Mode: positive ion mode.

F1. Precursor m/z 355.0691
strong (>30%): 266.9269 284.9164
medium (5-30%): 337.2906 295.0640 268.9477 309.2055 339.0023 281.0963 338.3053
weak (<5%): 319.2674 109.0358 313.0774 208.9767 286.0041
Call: Reads as siloxane background ion. A better scan would help confirm this. Confidence 0.93. RT 10.9 min.

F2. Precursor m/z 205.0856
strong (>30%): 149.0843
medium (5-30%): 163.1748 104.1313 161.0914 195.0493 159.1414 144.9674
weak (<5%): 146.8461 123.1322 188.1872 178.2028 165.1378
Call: Tentative composition C12H13O3+. A better scan would help confirm this. Some main peaks are unassigned, so the spectrum may be mixed. RT 11.2 min.

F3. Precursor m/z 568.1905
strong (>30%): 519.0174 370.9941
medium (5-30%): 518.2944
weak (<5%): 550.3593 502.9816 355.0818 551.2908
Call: Reads as siloxane background ion. A better scan would help confirm this. Confidence 0.93. RT 11.2 min.

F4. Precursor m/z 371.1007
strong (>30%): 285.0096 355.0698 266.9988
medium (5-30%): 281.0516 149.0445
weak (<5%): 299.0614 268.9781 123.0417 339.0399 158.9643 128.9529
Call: Reads as siloxane background ion. A better scan would help confirm this. Confidence 0.93. RT 10.6 min.

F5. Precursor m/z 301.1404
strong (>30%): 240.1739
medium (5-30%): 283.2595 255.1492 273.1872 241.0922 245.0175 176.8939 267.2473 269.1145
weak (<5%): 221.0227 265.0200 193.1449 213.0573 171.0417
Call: Tentative composition C16H22NaO4+. A better scan would help confirm this. RT 11.0 min.

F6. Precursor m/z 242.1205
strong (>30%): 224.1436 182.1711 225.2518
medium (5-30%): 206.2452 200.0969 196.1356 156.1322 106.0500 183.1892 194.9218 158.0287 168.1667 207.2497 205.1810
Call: Tentative composition C12H20NO2S+. A better scan would help confirm this. Some main peaks are unassigned, so the spectrum may be mixed. RT 11.0 min.

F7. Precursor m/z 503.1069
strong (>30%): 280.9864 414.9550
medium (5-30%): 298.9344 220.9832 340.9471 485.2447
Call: Reads as inorganic or metal-containing ion. Confidence 0.80. RT 11.2 min.

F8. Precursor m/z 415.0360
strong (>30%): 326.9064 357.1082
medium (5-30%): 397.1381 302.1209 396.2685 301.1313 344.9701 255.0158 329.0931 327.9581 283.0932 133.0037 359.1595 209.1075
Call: Reads as inorganic or metal-containing ion. A better scan would help confirm this. Confidence 0.78. RT 11.0 min.

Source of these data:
Instrument: LTQ Velos ETD
Sample: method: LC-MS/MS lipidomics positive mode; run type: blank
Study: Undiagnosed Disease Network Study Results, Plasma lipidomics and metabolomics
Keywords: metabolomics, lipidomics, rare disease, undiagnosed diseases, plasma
